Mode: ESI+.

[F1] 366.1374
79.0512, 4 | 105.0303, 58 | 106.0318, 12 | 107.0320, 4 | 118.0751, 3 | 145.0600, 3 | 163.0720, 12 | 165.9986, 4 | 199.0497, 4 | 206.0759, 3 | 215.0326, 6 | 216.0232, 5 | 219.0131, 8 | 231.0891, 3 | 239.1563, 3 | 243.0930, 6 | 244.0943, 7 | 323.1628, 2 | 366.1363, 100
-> Tentative composition C14H24NO10+. Possibly formed in the source. Elutes at 7.1 min.

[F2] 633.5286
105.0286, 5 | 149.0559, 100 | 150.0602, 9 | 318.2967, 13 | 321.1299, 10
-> Tentative composition C36H73O8+. A better scan would help confirm this. Some main peaks are unassigned, so the spectrum may be mixed. Elutes at 6.4 min.

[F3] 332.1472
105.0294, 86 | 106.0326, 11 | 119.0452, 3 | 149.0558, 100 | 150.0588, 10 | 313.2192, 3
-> Tentative composition C18H22NO5+. A better scan would help confirm this. Some main peaks are unassigned, so the spectrum may be mixed. Elutes at 6.7 min.

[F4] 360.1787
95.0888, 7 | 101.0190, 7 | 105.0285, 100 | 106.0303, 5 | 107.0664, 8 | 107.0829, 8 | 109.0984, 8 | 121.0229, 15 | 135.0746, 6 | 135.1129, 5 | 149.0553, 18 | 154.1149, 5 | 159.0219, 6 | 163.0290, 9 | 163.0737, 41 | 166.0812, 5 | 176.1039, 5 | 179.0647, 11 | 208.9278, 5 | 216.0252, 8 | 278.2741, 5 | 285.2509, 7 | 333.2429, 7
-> Tentative composition C20H26NO5+. A better scan would help confirm this. Some main peaks are unassigned, so the spectrum may be mixed. Elutes at 6.3 min.

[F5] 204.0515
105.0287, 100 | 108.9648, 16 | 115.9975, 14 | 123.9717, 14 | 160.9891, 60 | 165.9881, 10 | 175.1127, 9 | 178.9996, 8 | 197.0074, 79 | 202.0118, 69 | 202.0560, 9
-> Likely calcium adduct ion: CaC4H15NO4Na+. Confidence 0.52. Elutes at 6.4 min.

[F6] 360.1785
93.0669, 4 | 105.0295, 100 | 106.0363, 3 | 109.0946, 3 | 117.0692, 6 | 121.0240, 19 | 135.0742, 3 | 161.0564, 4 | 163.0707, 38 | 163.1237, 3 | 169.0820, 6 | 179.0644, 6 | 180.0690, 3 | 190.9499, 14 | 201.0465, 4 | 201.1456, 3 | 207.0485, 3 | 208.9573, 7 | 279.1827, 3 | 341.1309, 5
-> Ion formula C20H26NO5+; adduct and structure open. A better scan would help confirm this. Some main peaks are unassigned, so the spectrum may be mixed. Elutes at 6.3 min.

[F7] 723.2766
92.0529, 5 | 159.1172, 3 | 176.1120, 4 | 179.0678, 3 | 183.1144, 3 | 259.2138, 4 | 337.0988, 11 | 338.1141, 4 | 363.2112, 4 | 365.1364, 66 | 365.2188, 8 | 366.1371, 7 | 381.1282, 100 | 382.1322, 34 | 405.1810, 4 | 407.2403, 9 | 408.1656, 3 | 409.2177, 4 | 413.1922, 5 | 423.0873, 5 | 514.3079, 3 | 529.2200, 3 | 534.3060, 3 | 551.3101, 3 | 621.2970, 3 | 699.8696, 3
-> Tentative composition C40H44NaO11+. A better scan would help confirm this. Confidence 0.77. Elutes at 6.2 min.
Assigned peaks: 409.2177 C20H34NaO7+ | 413.1922 C22H30NaO6+

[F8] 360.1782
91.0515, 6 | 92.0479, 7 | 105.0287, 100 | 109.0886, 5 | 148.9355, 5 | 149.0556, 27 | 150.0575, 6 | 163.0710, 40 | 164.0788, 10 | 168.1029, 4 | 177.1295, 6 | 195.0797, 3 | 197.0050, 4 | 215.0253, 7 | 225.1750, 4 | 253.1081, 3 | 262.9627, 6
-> Ion formula C20H26NO5+; adduct and structure open. A better scan would help confirm this. Some main peaks are unassigned, so the spectrum may be mixed. Elutes at 6.4 min.

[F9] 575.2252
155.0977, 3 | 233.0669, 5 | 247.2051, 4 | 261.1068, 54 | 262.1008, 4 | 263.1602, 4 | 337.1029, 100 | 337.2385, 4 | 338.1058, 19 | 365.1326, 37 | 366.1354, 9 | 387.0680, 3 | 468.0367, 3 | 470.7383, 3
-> Tentative composition C31H36NaO9+. A better scan would help confirm this. Elutes at 6.6 min.

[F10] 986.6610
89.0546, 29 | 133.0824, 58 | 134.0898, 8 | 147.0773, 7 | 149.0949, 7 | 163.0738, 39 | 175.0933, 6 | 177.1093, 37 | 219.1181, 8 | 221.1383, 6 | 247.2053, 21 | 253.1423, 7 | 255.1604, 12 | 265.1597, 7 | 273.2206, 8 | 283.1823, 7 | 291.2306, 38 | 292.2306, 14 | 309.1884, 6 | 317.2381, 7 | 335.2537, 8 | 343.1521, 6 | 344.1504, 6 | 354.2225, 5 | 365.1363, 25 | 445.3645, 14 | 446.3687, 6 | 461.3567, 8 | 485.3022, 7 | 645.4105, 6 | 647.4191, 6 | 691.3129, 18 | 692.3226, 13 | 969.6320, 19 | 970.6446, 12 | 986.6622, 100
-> Tentative composition C49H96NO18+. A better scan would help confirm this. Elutes at 7.1 min.

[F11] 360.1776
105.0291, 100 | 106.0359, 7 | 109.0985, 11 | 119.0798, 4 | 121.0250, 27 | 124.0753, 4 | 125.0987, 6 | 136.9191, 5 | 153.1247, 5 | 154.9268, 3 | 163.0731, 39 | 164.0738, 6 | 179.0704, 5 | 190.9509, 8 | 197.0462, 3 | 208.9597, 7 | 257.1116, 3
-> Tentative composition C20H26NO5+. A better scan would help confirm this. Some main peaks are unassigned, so the spectrum may be mixed. Elutes at 6.1 min.

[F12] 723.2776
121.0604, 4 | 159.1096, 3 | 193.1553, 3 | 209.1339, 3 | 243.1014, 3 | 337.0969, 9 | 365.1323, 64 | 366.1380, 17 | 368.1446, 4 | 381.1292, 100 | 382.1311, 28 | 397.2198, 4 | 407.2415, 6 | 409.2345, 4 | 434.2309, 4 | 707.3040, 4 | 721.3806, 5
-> Tentative composition C40H44NaO11+. A better scan would help confirm this. Confidence 0.76. Elutes at 6.2 min.
Assigned peaks: 365.1323 C29H17+ | 381.1292 C20H22NaO6+ | 407.2415 C23H35O6+

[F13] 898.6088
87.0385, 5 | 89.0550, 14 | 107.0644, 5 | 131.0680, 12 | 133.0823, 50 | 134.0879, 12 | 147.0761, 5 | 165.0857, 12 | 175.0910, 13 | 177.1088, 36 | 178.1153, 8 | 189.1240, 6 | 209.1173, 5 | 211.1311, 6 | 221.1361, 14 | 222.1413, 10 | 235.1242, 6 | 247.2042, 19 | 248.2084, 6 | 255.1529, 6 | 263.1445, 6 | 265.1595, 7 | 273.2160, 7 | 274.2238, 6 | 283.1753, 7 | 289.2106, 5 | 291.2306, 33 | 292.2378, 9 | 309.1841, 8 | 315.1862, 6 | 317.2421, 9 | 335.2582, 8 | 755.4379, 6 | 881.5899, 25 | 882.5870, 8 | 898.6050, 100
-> Tentative composition C45H88NO16+. A better scan would help confirm this. Elutes at 7.1 min.

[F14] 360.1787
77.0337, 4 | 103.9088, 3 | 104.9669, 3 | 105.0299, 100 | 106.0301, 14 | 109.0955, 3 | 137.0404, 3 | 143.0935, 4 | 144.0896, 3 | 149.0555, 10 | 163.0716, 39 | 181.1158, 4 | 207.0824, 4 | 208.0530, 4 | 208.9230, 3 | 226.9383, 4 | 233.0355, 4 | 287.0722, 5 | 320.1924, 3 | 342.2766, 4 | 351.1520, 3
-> Tentative composition C20H26NO5+. Some main peaks are unassigned, so the spectrum may be mixed. Elutes at 6.5 min.

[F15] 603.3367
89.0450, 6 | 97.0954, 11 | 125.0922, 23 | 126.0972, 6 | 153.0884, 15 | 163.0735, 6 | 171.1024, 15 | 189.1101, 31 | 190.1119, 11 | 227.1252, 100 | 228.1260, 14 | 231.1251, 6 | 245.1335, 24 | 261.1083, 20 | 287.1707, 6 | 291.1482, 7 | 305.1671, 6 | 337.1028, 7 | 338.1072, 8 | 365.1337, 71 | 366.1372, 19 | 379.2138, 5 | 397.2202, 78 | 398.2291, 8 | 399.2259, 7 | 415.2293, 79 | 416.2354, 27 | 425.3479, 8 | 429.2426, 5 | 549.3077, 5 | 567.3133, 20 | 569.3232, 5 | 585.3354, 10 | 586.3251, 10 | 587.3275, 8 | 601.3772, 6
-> Tentative composition C30H51O12+. A better scan would help confirm this. Some main peaks are unassigned, so the spectrum may be mixed. Elutes at 6.1 min.

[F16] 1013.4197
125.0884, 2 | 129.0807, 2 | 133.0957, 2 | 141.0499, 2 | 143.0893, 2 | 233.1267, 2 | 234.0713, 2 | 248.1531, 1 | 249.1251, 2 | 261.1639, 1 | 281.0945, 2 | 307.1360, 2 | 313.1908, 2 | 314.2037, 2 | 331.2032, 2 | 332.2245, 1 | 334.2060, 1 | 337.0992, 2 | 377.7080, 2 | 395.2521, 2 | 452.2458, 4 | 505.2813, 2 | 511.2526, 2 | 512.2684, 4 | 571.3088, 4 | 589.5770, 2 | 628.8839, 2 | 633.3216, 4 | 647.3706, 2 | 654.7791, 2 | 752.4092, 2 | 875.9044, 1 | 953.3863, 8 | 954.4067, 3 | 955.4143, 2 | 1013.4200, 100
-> Tentative composition C46H70NaO23+. A better scan would help confirm this. Confidence 0.69. Elutes at 6.2 min.
Assigned peaks: 249.1251 C16H18NaO+ | 261.1639 C20H21+ | 281.0945 C21H13O+ | 307.1360 C11H24NaO8+ | 505.2813 C21H45O13+ | 633.3216 C32H50NaO11+ | 1013.4200 C46H70NaO23+ (precursor)

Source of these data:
Organism: Homo sapiens
MS platform: maXis
Study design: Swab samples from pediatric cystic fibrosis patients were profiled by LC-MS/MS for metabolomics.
Clinical group: pediatric cystic fibrosis
Method: maXis LC-MS/MS
Data set: Pediatric CF samples
Repository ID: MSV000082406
